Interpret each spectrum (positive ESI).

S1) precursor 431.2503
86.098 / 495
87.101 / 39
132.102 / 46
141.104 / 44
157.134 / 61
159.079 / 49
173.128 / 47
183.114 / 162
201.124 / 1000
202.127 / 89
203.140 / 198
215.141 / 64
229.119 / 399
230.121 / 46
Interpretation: C19H35N4O7+; most likely C19H34N4O7 as [M+H]+. No structure assigned. Observed at 3.0 min.
Peaks: 229.119 C10H17N2O4+; 215.141 C10H19N2O3+; 203.140 C9H19N2O3+; 201.124 C9H17N2O3+; 183.114 C9H15N2O2+; 157.134 C8H17N2O+; 141.104 C7H13N2O+; 132.102 C6H14NO2+

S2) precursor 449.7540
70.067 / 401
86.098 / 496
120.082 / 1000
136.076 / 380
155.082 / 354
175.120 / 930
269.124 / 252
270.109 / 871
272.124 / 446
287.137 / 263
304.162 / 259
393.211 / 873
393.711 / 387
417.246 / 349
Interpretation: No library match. Formula: undetermined. Small ions: 155.082 C7H11N2O2+. Observed at 2.9 min.

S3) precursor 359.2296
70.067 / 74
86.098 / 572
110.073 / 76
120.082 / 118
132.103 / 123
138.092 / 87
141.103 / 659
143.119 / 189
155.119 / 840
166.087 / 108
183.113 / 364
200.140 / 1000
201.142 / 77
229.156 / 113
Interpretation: C16H31N4O5+; most likely C16H30N4O5 as [M+H]+. No structure assigned. Likely class: Polypeptides. Observed at 2.9 min.
Structure candidates for C16H30N4O5 [M+H]+, most likely first: Asn-Leu-Leu, CC(C)CC(NC(=O)C(CC(C)C)NC(=O)C(N)CC(N)=O)C(=O)O: 30%; something else: 70%
Peaks: 229.156 C11H21N2O3+; 200.140 C9H18N3O2+; 183.113 C9H15N2O2+; 166.087 C9H12NO2+; 155.119 C8H15N2O+; 143.119 C7H15N2O+; 141.103 C7H13N2O+; 138.092 C8H12NO+; 132.103 C6H14NO2+; 110.073 C5H8N3+; 86.098 C5H12N+

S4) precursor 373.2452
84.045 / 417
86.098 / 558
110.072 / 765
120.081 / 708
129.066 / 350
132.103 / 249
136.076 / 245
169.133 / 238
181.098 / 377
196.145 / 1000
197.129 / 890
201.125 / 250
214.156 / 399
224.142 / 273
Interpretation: Tentative composition C17H33N4O5+. Observed at 3.0 min.
Structure candidates for C17H32N4O5 [M+H]+, most likely first: Gln-Ile-Leu, CCC(C)C(NC(=O)C(N)CCC(N)=O)C(=O)NC(CC(C)C)C(=O)O: 13%; Leu-Gln-Leu, CC(C)CC(N)C(=O)NC(CCC(N)=O)C(=O)NC(CC(C)C)C(=O)O: 8%; Gln-Ile-Ile, CCC(C)C(NC(=O)C(NC(=O)C(N)CCC(N)=O)C(C)CC)C(=O)O: 6%; Ile-Gln-Ile, CCC(C)C(N)C(=O)NC(CCC(N)=O)C(=O)NC(C(=O)O)C(C)CC: 3%; Leu-Gln-Ile, CCC(C)C(NC(=O)C(CCC(N)=O)NC(=O)C(N)CC(C)C)C(=O)O: 3%; something else: 67%
Peaks: 214.156 C10H20N3O2+; 201.125 C9H17N2O3+; 197.129 C10H17N2O2+; 196.145 C10H18N3O+; 181.098 C9H13N2O2+; 136.076 C8H10NO+; 132.103 C6H14NO2+; 129.066 C5H9N2O2+; 110.072 C5H8N3+; 86.098 C5H12N+; 84.045 C4H6NO+

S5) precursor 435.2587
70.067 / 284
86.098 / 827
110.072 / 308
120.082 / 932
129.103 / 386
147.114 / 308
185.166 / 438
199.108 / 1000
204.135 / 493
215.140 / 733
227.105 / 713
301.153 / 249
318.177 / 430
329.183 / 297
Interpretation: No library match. Formula: undetermined. Small ions: 147.114 C6H15N2O2+, 110.072 C5H8N3+. Observed at 2.9 min.

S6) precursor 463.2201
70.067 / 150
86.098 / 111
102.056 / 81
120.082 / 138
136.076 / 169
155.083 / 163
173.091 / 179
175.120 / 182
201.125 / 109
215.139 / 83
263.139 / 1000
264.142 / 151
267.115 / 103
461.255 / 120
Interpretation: C22H31N4O7+; most likely C22H30N4O7 as [M+H]+. No structure assigned. Observed at 2.9 min.
Structure candidates for C22H30N4O7 [M+H]+, most likely first: CC(NC(=O)C(N)CCC(=O)O)C(=O)N1CCCC1C(=O)NC(Cc1ccccc1)C(=O)O (in silico): 15%; CC(N)C(=O)NC(CCC(=O)O)C(=O)N1CCCC1C(=O)NC(Cc1ccccc1)C(=O)O (in silico): 3%; something else: 82%
Peaks: 267.115 C16H15N2O2+; 263.139 C14H19N2O3+; 201.125 C9H17N2O3+; 175.120 C6H15N4O2+; 155.083 C7H11N2O2+; 136.076 C8H10NO+; 102.056 C4H8NO2+

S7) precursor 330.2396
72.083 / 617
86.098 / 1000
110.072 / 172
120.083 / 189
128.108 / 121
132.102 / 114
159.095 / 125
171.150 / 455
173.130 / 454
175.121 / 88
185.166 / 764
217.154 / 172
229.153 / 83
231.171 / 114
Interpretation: C16H32N3O4+; most likely C16H31N3O4 as [M+H]+. No structure assigned. A better scan would help confirm this. Observed at 2.9 min.
Structure candidates for C16H31N3O4 [M+H]+, most likely first: Ile-Val-Val, CCC(C)C(N)C(=O)NC(C(=O)NC(C(=O)O)C(C)C)C(C)C: 9%; Leu-Val-Val, CC(C)CC(N)C(=O)NC(C(=O)NC(C(=O)O)C(C)C)C(C)C: 7%; Val-Val-Ile, CCC(C)C(NC(=O)C(NC(=O)C(N)C(C)C)C(C)C)C(=O)O: 3%; something else: 81%
Peaks: 231.171 C11H23N2O3+ loss of C5H9NO; 185.166 C10H21N2O+; 173.130 C8H17N2O2+; 171.150 C9H19N2O+; 132.102 C6H14NO2+; 128.108 C7H14NO+; 110.072 C5H8N3+

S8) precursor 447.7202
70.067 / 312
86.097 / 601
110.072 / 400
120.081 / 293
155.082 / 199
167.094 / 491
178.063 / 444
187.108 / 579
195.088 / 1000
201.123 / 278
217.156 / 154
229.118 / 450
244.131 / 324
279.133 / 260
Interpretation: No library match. Formula: undetermined. Small ions: 110.072 C5H8N3+, 86.097 C5H12N+. Observed at 3.0 min.

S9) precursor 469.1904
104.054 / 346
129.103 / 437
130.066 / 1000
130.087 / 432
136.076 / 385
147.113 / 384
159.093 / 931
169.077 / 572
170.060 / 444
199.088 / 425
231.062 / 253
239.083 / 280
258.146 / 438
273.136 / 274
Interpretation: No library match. Formula: undetermined. Small ions: 159.093 C10H11N2+, 147.113 C6H15N2O2+, 136.076 C8H10NO+, 130.087 C6H12NO2+, 130.066 C9H8N+, 129.103 C6H13N2O+. Observed at 2.8 min.

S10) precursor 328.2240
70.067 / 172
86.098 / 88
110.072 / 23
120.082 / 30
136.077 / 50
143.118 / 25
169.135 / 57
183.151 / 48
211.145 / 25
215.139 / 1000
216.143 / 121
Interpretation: Tentatively Ile-Pro-Val, CCC(C)C(N)C(=O)N1CCCC1C(=O)NC(C(=O)O)C(C)C or a related isomer (C16H29N3O4, [M+H]+). Observed at 2.8 min.
Structure candidates for C16H29N3O4 [M+H]+, most likely first: Leu-Pro-Val, CC(C)CC(N)C(=O)N1CCCC1C(=O)NC(C(=O)O)C(C)C: 27%; Ile-Pro-Val, CCC(C)C(N)C(=O)N1CCCC1C(=O)NC(C(=O)O)C(C)C: 23%; something else: 50%
Peaks: 215.139 C10H19N2O3+; 183.151 C10H19N2O+; 169.135 C9H17N2O+; 136.077 C8H10NO+; 86.098 C5H12N+

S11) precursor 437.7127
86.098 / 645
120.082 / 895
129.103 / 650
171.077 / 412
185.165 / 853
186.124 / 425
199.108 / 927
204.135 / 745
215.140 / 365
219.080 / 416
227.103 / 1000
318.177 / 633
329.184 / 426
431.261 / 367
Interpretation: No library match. Formula: undetermined. Small ions: 171.077 C7H11N2O3+, 129.103 C6H13N2O+. Observed at 2.9 min.

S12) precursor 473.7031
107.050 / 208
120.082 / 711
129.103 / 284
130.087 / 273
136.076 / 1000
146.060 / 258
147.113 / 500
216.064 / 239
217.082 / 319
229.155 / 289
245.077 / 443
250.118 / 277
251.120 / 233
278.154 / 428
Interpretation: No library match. Formula: undetermined. Small ions: 147.113 C6H15N2O2+, 130.087 C6H12NO2+, 129.103 C6H13N2O+, 107.050 C7H7O+. Observed at 3.0 min.

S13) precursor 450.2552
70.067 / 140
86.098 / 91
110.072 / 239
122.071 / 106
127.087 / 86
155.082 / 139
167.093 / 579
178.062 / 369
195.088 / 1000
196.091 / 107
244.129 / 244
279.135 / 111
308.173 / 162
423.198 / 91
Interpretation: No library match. Formula: undetermined. Small ions: 127.087 C6H11N2O+, 122.071 C6H8N3+, 86.098 C5H12N+. Observed at 3.0 min.

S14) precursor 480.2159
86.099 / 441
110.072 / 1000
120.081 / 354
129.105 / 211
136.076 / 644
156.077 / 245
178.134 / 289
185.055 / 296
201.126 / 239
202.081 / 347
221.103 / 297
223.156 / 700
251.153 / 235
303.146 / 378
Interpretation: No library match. Formula: undetermined. Small ions: 156.077 C6H10N3O2+. Observed at 2.8 min.

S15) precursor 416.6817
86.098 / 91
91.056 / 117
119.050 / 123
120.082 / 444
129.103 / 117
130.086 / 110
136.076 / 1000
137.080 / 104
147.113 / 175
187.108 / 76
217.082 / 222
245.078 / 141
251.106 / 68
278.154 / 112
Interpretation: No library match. Formula: undetermined. Small ions: 147.113 C6H15N2O2+, 136.076 C8H10NO+, 86.098 C5H12N+. Observed at 2.8 min.

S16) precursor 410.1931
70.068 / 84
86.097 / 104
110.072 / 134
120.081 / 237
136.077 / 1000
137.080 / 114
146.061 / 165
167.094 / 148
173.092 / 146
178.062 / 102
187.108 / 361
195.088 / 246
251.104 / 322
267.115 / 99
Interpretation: Tentatively Asp-Tyr-Ile, CCC(C)C(NC(=O)C(Cc1ccc(O)cc1)NC(=O)C(N)CC(=O)O)C(=O)O or a related isomer (C19H27N3O7, [M+H]+). Observed at 2.9 min.
Structure candidates for C19H27N3O7 [M+H]+, most likely first: Asp-Tyr-Ile, CCC(C)C(NC(=O)C(Cc1ccc(O)cc1)NC(=O)C(N)CC(=O)O)C(=O)O: 13%; Asp-Tyr-Leu, CC(C)CC(NC(=O)C(Cc1ccc(O)cc1)NC(=O)C(N)CC(=O)O)C(=O)O: 5%; something else: 82%
Peaks: 267.115 C16H15N2O2+; 251.104 C12H15N2O4+; 195.088 C7H15O6+; 187.108 C8H15N2O3+; 178.062 C8H8N3O2+; 146.061 C9H8NO+; 136.077 C8H10NO+; 110.072 C5H8N3+; 86.097 C5H12N+

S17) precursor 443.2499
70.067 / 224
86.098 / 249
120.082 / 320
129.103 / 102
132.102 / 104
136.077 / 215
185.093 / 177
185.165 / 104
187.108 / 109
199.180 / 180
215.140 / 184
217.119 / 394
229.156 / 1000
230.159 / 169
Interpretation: C20H35N4O7+; most likely C20H34N4O7 as [M+H]+. No structure assigned. Observed at 2.9 min.
Structure candidates for C20H34N4O7 [M+H]+, most likely first: CCC(C)C(NC(=O)C1CCCN1C(=O)C(CC(=O)O)NC(=O)C(N)C(C)C)C(=O)O (in silico): 7%; CC(C)CC(NC(=O)C1CCCN1C(=O)C(CC(=O)O)NC(=O)C(N)C(C)C)C(=O)O (in silico): 6%; something else: 87%
Peaks: 229.156 C11H21N2O3+; 217.119 C9H17N2O4+; 215.140 C10H19N2O3+; 187.108 C8H15N2O3+; 185.165 C10H21N2O+; 185.093 C8H13N2O3+; 136.077 C8H10NO+; 132.102 C6H14NO2+; 129.103 C6H13N2O+; 86.098 C5H12N+

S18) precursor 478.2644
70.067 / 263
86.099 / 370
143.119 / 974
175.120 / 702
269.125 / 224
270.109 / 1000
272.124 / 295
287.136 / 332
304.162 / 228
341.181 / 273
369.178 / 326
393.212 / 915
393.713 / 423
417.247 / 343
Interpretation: C21H37N5NaO6+; most likely C21H37N5O6 as [M+Na]+. No structure assigned. This ion alone may not settle the call. Observed at 3.1 min.
Peaks: 417.247 C20H34N4NaO4+ loss of CH3NO2; 393.212 C17H30N4NaO5+ loss of C4H7NO; 341.181 C13H26N4NaO5+; 270.109 C11H16N3O5+; 269.125 C11H17N4O4+; 175.120 C6H15N4O2+; 143.119 C7H15N2O+

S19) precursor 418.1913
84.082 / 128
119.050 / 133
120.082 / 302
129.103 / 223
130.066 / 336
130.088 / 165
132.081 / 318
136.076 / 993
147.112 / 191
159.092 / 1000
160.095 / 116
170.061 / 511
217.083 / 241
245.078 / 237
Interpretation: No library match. Formula: undetermined. Small ions: 159.092 C10H11N2+, 132.081 C9H10N+, 130.066 C9H8N+, 129.103 C6H13N2O+. Observed at 2.8 min.

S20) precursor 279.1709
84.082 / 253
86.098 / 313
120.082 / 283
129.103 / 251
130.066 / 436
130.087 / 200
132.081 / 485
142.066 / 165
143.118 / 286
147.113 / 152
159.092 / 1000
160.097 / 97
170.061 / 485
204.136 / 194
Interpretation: Tentatively H-Leu-Phe-OH, CC(C)CC(N)C(=O)NC(Cc1ccccc1)C(=O)O or a related isomer (C15H22N2O3, [M+H]+). Likely class: Carboxylic acids and derivatives. A better scan would help confirm this. Observed at 2.8 min.
Structure candidates for C15H22N2O3 [M+H]+, most likely first: H-Leu-Phe-OH, CC(C)CC(N)C(=O)NC(Cc1ccccc1)C(=O)O: 24%; H-Ile-Phe, CCC(C)C(N)C(=O)NC(Cc1ccccc1)C(=O)O: 8%; something else: 68%
Peaks: 159.092 C10H11N2+; 147.113 C6H15N2O2+; 143.118 C7H15N2O+; 142.066 C10H8N+; 132.081 C9H10N+; 130.087 C6H12NO2+; 130.066 C9H8N+; 129.103 C6H13N2O+; 86.098 C5H12N+

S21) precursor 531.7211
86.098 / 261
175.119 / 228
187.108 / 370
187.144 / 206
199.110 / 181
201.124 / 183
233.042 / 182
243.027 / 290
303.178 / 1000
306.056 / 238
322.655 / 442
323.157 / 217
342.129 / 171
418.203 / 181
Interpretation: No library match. Formula: undetermined. Observed at 2.8 min.

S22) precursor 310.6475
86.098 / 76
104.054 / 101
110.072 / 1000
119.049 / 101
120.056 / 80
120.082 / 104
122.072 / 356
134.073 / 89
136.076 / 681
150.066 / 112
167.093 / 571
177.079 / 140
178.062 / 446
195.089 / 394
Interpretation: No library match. Formula: undetermined. Observed at 2.8 min.

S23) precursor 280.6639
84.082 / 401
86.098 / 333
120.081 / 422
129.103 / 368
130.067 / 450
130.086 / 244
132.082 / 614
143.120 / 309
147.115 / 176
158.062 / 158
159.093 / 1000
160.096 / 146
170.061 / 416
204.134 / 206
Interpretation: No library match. Formula: undetermined. Observed at 2.8 min.

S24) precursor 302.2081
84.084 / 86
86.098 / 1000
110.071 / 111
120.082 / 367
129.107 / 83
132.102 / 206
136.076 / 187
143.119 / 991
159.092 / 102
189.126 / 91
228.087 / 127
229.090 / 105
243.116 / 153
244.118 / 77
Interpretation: C14H28N3O4+; most likely C14H27N3O4 as [M+H]+. No structure assigned. A better scan would help confirm this. Observed at 3.0 min.
Peaks: 159.092 C10H11N2+; 143.119 C7H15N2O+; 136.076 C8H10NO+; 132.102 C6H14NO2+; 110.071 C5H8N3+

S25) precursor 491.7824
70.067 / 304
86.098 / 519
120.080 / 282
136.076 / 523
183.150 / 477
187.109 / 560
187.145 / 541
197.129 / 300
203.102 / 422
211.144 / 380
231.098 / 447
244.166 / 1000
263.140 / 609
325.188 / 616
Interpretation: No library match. Formula: undetermined. Small ions: 86.098 C5H12N+. Observed at 2.8 min.

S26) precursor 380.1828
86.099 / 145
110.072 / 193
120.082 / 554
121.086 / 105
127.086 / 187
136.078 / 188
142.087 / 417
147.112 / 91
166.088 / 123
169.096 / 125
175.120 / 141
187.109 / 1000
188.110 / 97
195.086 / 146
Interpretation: C18H26N3O6+; most likely C18H25N3O6 as [M+H]+. No structure assigned. Observed at 2.9 min.
Structure candidates for C18H25N3O6 [M+H]+, most likely first: Asp-Val-Phe, CC(C)C(NC(=O)C(N)CC(=O)O)C(=O)NC(Cc1ccccc1)C(=O)O: 40%; Val-Asp-Phe, CC(C)C(N)C(=O)NC(CC(=O)O)C(=O)NC(Cc1ccccc1)C(=O)O: 9%; something else: 51%
Peaks: 187.109 C8H15N2O3+; 166.088 C9H12NO2+; 142.087 C7H12NO2+; 110.072 C5H8N3+

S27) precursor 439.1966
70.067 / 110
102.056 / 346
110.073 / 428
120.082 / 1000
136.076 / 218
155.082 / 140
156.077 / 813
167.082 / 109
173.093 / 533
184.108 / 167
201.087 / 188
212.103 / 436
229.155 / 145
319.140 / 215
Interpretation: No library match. Formula: undetermined. Small ions: 173.093 C7H13N2O3+, 167.082 C8H11N2O2+, 156.077 C6H10N3O2+, 102.056 C4H8NO2+. Observed at 2.8 min.

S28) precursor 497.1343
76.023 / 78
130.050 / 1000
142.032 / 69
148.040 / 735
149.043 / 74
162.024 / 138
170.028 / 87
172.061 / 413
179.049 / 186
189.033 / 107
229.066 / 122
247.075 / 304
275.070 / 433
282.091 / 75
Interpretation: C20H25N4O9S+; most likely C20H24N4O9S as [M+H]+. No structure assigned. Likely class: Carboxylic acids and derivatives. Observed at 3.0 min.
Structure candidates for C20H24N4O9S [M+H]+, most likely first: CC(=O)NC(CCC(=O)NC(CSC(=O)c1ccccc1NC=O)C(=O)NCC(=O)O)C(=O)O (in silico): 10%; something else: 90%
Peaks: 282.091 C12H16N3O3S+; 247.075 C9H15N2O4S+; 172.061 C7H10NO4+; 170.028 C7H8NO2S+; 162.024 C5H8NO3S+; 148.040 C8H6NO2+; 142.032 C6H8NOS+; 130.050 C5H8NO3+

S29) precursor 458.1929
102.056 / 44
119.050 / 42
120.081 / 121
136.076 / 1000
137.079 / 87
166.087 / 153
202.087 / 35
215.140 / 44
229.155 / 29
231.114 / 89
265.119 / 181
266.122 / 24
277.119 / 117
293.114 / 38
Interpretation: Tentatively Tyr-Glu-Phe, NC(Cc1ccc(O)cc1)C(=O)NC(CCC(=O)O)C(=O)NC(Cc1ccccc1)C(=O)O or a related isomer (C23H27N3O7, [M+H]+). Observed at 3.1 min.
Structure candidates for C23H27N3O7 [M+H]+, most likely first: Tyr-Glu-Phe, NC(Cc1ccc(O)cc1)C(=O)NC(CCC(=O)O)C(=O)NC(Cc1ccccc1)C(=O)O: 63%; Tyr-Phe-Glu, NC(Cc1ccc(O)cc1)C(=O)NC(Cc1ccccc1)C(=O)NC(CCC(=O)O)C(=O)O: 4%; something else: 33%
Peaks: 277.119 C14H17N2O4+; 265.119 C13H17N2O4+; 231.114 C13H15N2O2+; 215.140 C10H19N2O3+; 166.087 C9H12NO2+; 136.076 C8H10NO+; 119.050 C8H7O+; 102.056 C4H8NO2+

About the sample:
Organism or sample type: Mus musculus
Instrument: impact
Method: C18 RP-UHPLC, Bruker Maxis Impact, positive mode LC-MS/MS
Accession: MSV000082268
